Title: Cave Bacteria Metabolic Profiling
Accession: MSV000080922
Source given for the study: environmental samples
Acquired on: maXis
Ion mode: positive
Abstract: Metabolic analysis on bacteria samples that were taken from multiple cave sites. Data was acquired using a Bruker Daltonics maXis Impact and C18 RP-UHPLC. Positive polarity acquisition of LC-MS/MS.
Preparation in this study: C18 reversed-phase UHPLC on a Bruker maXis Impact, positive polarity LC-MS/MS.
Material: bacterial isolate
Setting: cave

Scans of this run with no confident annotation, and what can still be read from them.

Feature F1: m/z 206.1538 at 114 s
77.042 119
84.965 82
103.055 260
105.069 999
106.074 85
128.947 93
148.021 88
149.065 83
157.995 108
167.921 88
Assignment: Ion formula probably C13H20NO+. (p = 0.82).
Annotated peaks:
- 103.055 C8H7+
- 105.069 C8H9+

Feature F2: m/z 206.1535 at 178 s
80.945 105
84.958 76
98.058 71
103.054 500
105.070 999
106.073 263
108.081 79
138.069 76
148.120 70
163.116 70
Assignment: Ion formula probably C13H20NO+. (p = 0.84).
Annotated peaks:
- 98.058 C5H8NO+
- 103.054 C8H7+
- 105.070 C8H9+
- 108.081 C7H10N+ (loss of C6H10O)

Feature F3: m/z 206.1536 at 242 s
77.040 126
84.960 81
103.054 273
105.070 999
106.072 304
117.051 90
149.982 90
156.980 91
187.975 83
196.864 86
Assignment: The ion is C13H20NO+. This scan alone may not settle the call. (p = 0.98).
Annotated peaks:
- 77.040 C6H5+
- 103.054 C8H7+
- 105.070 C8H9+

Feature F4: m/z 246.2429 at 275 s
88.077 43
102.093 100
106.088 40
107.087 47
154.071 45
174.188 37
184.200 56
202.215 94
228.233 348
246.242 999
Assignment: Ion formula probably C14H32NO2+. (p = 0.87).
Annotated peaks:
- 88.077 C4H10NO+
- 106.088 C4H12NO2+
- 107.087 C8H11+
- 202.215 C12H28NO+ (loss of C2H4O)
- 228.233 C14H30NO+ (loss of H2O)
- 246.242 C14H32NO2+ (precursor)
Ranked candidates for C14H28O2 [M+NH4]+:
- Myristic acid, CCCCCCCCCCCCCC(=O)O: 0.25
- not listed: 0.75

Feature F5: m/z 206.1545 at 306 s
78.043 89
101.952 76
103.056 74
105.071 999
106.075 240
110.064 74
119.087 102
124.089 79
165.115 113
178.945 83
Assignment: Ion C13H20NO+, likely [M+H]+ of C13H19NO; structure open. (p = 0.85).
Annotated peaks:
- 103.056 C8H7+
- 105.071 C8H9+
- 119.087 C9H11+ (loss of C4H9NO)

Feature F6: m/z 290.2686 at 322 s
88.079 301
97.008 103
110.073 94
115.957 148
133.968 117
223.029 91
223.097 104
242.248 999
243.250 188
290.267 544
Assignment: Ion formula probably C16H36NO3+. This scan alone may not settle the call. (p = 0.82).
Annotated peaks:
- 242.248 C15H32NO+ (loss of CH4O2)
- 290.267 C16H36NO3+ (precursor)

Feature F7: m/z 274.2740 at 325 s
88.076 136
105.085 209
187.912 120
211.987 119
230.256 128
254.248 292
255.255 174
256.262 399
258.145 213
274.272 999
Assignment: Ion formula probably C16H36NO2+.

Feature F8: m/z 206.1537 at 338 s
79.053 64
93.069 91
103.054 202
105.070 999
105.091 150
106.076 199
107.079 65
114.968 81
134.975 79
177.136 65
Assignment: The ion is C13H20NO+. This scan alone may not settle the call. (p = 0.98).
Annotated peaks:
- 79.053 C6H7+
- 93.069 C7H9+
- 103.054 C8H7+
- 105.070 C8H9+

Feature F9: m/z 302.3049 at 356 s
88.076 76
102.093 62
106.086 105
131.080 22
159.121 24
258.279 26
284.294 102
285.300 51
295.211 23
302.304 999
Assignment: The ion is C18H40NO2+.

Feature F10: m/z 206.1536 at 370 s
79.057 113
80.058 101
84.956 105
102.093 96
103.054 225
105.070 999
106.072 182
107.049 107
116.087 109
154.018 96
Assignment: Ion formula probably C13H20NO+. (p = 0.88).
Annotated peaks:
- 102.093 C5H12NO+
- 103.054 C8H7+
- 105.070 C8H9+
- 107.049 C7H7O+ (loss of C6H13N)

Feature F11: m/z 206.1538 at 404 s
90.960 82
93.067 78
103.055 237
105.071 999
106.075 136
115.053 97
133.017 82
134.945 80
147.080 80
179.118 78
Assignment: Ion formula probably C13H20NO+. (p = 0.85).
Annotated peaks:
- 103.055 C8H7+
- 105.071 C8H9+
- 147.080 C10H11O+ (loss of C3H9N)

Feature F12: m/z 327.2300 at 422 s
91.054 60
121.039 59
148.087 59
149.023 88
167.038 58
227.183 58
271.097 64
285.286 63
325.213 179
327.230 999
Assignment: Ion formula probably C22H31O2+. This scan alone may not settle the call.

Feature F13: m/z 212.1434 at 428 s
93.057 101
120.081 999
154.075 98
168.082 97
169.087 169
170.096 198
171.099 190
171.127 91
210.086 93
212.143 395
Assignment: Ion C15H18N+, likely [M+H]+ of C15H17N; structure open. (p = 0.84).
Annotated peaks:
- 120.081 C8H10N+ (loss of C7H8)
- 168.082 C12H10N+ (loss of C3H8)
- 170.096 C12H12N+ (loss of C3H6)
- 212.143 C15H18N+ (precursor)
Ranked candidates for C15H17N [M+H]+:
- N-phenyl-4-propan-2-ylaniline, CC(C)c1ccc(Nc2ccccc2)cc1: 0.17
- not listed: 0.83

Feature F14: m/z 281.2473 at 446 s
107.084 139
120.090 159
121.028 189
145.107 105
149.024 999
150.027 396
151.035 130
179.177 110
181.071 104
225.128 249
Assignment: Ion formula probably C18H33O2+. This scan alone may not settle the call. Some main peaks are unassigned, so the spectrum may be mixed.

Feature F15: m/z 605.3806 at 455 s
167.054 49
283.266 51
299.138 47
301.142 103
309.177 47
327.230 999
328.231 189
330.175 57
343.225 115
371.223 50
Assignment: Tentative formulas, best first: C31H58O9P+ (score 0.14, explains 85%).

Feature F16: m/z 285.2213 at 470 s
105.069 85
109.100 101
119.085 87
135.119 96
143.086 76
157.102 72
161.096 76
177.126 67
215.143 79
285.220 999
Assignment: Ion formula probably C20H29O+. (p = 0.87).
Annotated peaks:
- 105.069 C8H9+
- 109.100 C8H13+
- 119.085 C9H11+
- 135.119 C10H15+
- 143.086 C11H11+
- 157.102 C12H13+
- 161.096 C11H13O+
- 177.126 C12H17O+
- 215.143 C15H19O+ (loss of C5H10)
- 285.220 C20H29O+ (precursor)
Ranked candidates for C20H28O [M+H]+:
- Lynestrenol, C#CC1(O)CCC2C3CCC4=CCCCC4C3CCC21C: 0.11
- 3,4-didehydro retinol, CC(C=CC1=C(C)C=CCC1(C)C)=CC=CC(C)=CCO: 0.06
- not listed: 0.83

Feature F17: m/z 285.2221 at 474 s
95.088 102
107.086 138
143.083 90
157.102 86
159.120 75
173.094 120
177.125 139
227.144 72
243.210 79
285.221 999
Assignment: Ion formula probably C20H29O+.

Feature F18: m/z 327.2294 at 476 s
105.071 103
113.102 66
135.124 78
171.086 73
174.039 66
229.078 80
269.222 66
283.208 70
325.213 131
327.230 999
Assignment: The ion is C20H32NaO2+. This ion alone may not settle the call.

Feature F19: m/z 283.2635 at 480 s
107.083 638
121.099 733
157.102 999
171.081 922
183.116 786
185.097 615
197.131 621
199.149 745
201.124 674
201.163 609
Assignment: Ion formula probably C18H35O2+. Some main peaks are unassigned, so the spectrum may be mixed.

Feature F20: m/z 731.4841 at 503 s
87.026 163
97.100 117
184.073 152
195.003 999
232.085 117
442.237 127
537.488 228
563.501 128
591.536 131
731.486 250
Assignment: Ion formula probably C37H73NaO10P+.
Annotated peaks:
- 97.100 C7H13+
- 591.536 C36H72NaO4+
- 731.486 C37H73NaO10P+ (precursor)

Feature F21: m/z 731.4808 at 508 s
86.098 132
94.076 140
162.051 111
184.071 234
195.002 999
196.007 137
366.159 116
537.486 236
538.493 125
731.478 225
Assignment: Low-mass fragments fit 86.098 C5H12N+.

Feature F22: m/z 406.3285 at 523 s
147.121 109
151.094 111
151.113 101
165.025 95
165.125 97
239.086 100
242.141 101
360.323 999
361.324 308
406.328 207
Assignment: Ion formula probably C25H44NO3+. This scan alone may not settle the call. (p = 0.69).
Annotated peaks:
- 151.113 C10H15O+
- 360.323 C24H42NO+ (loss of CH2O2)
- 406.328 C25H44NO3+ (precursor)

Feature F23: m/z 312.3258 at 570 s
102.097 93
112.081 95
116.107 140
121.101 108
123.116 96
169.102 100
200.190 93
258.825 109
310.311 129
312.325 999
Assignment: Ion formula probably C20H42NO+. This scan alone may not settle the call.

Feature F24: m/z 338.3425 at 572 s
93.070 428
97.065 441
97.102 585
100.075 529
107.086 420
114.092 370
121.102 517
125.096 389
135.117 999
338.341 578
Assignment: Ion C22H44NO+, likely [M+H]+ of C22H43NO; structure open. Likely class: Fatty Acyls. (p = 0.96).
Annotated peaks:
- 93.070 C7H9+
- 97.065 C6H9O+
- 97.102 C7H13+
- 100.075 C5H10NO+
- 107.086 C8H11+
- 114.092 C6H12NO+
- 121.102 C9H13+
- 125.096 C8H13O+
- 135.117 C10H15+
- 338.341 C22H44NO+ (precursor)

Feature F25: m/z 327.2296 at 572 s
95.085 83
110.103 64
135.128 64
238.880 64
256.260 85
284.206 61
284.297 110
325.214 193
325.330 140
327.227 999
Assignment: The ion is C20H32NaO2+. This ion alone may not settle the call.

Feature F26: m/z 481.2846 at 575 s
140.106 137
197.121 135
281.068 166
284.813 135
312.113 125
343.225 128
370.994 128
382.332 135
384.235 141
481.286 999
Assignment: The ion is C28H43NaO3P+. This ion alone may not settle the call.

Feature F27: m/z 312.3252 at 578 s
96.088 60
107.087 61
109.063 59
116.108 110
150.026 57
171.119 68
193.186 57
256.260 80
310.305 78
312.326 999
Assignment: Ion formula probably C20H42NO+. This scan alone may not settle the call.

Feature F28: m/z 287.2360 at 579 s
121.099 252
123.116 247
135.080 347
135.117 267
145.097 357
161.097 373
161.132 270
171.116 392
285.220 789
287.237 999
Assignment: Ion C20H31O+, likely [M+H]+ of C20H30O; structure open. (p = 0.85).
Annotated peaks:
- 123.116 C9H15+
- 135.080 C9H11O+
- 135.117 C10H15+
- 161.097 C11H13O+
- 161.132 C12H17+
- 171.116 C13H15+
- 287.237 C20H31O+ (precursor)
Ranked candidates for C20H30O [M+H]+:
- Ferruginol, CC(C)c1cc2c(cc1O)C1(C)CCCC(C)(C)C1CC2: 0.05
- Fusoxysporone, C=C1CCC(C(C)C)C2C=C(C)C(=O)CC23C(C)CCC13: 0.04
- CC1=CC(C)C23CC4(C)CCC(C)(C)C4C2CC(=O)C13C: 0.03
- not listed: 0.88

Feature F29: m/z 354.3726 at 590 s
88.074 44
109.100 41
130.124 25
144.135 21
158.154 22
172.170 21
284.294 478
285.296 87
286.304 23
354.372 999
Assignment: [M+H]+ of C23H47NO; probably amylamine-C18:0, CCCCCCCCCCCCCCCCCC(=O)NCCCCC or a near isomer. (p = 0.75).
Annotated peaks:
- 88.074 C4H10NO+
- 109.100 C8H13+
- 130.124 C7H16NO+
- 158.154 C9H20NO+
- 172.170 C10H22NO+
- 284.294 C18H38NO+ (loss of C5H10)
Ranked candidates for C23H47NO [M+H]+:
- amylamine-C18:0, CCCCCCCCCCCCCCCCCC(=O)NCCCCC: 0.15
- N-(3-methylbutyl)octadecanamide, CCCCCCCCCCCCCCCCCC(=O)NCCC(C)C: 0.11
- not listed: 0.74

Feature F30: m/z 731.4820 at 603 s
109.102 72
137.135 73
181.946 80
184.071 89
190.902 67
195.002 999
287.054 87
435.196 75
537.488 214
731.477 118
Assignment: Ion formula probably C37H73NaO10P+.
Annotated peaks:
- 109.102 C8H13+
- 195.002 C3H9NaO6P+
- 731.477 C37H73NaO10P+ (precursor)

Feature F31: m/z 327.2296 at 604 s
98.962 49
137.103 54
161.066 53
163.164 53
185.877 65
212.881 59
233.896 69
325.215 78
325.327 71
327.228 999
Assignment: Ion formula probably C20H32NaO2+. This ion alone may not settle the call.

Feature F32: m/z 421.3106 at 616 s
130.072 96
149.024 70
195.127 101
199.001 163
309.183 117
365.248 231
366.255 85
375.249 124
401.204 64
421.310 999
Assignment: Precursor loses C4H8 to 365.248.

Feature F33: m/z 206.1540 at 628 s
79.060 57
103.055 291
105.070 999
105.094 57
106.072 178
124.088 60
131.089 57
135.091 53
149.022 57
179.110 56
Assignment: Ion formula probably C13H20NO+. This scan alone may not settle the call. (p = 0.88).
Annotated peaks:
- 103.055 C8H7+
- 105.070 C8H9+

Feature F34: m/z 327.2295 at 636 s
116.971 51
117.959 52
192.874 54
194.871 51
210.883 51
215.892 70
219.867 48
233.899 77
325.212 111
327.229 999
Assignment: Not annotated.
